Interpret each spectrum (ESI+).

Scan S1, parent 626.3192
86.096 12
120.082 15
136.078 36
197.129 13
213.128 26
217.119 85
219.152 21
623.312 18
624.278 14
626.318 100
Small ions: 86.096 C5H12N+. Retention 2.8 min.

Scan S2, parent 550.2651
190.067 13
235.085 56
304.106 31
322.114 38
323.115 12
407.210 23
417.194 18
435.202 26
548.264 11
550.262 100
Ion C24H36N7O8+, likely [M+H]+ of C24H35N7O8; structure open. This scan alone may not settle the call. (p = 0.80). Retention 2.3 min.

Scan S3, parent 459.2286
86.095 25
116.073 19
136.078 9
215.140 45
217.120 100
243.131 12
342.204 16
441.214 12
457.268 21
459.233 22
Neutral losses: H2O to 441.214. Small ions: 116.073 C5H10NO2+, 86.095 C5H12N+. Often a marker: 86.095 (leucine or isoleucine immonium); isomers are possible. Candidate ion formulas, none certain: C20H35N4O6S+ 0.11. Retention 2.9 min.

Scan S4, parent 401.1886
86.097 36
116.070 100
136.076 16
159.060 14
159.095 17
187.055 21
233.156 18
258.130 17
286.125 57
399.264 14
Small ions: 116.070 C5H10NO2+, 86.097 C5H12N+. Often a marker: 86.097 (leucine or isoleucine immonium); isomers are possible. Retention 2.5 min.

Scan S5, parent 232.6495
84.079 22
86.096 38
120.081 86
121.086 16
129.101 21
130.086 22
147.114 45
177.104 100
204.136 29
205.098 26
No annotation. Retention 2.4 min.

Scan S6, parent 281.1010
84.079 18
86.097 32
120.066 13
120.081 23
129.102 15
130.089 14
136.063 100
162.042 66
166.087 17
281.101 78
Ion C10H13N6O4+, likely [M+H]+ of C10H12N6O4; structure open. (p = 0.81). Retention 2.0 min.
Possible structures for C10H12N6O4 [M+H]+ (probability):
  3-hydroxy-2-(7H-purin-6-ylcarbamoylamino)butanoic acid, CC(O)C(NC(=O)Nc1ncnc2nc[nH]c12)C(=O)O (0.31)
  5-(6-aminopurin-9-yl)-3,4-dihydroxyoxolane-2-carboxamide, NC(=O)C1OC(n2cnc3c(N)ncnc32)C(O)C1O (0.04)
  Nc1ncnc2c1ncn2C1OC(NC=O)C(O)C1O (0.03)
  not listed (0.62)
Annotated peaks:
  84.079 C5H10N+
  120.066 C4H10NO3+
  162.042 C6H4N5O+
  281.101 C10H13N6O4+ precursor

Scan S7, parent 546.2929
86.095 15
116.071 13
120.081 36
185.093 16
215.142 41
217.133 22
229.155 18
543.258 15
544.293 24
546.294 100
Small ions: 116.071 C5H10NO2+, 86.095 C5H12N+. Often a marker: 86.095 (leucine or isoleucine immonium); isomers are possible. Retention 3.0 min.

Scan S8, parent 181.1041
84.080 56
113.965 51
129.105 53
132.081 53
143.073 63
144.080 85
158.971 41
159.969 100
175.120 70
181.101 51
Small ions: 84.080 C5H10N+. Often a marker: 84.080 (lysine or pipecolate immonium); isomers are possible. Retention 1.4 min.

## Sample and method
Source: Mus musculus
MS platform: maXis
Study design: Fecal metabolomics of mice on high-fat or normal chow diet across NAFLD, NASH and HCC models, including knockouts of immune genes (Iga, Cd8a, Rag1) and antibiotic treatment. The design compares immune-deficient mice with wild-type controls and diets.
Treatment: high-fat diet
Time: 6 months
Strain: C57Bl/6
Extract: ethanol-water (9:1)
Health: NASH, obese, no b or t cells
Method: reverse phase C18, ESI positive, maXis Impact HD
Material: feces
Antibiotics: none
Dataset: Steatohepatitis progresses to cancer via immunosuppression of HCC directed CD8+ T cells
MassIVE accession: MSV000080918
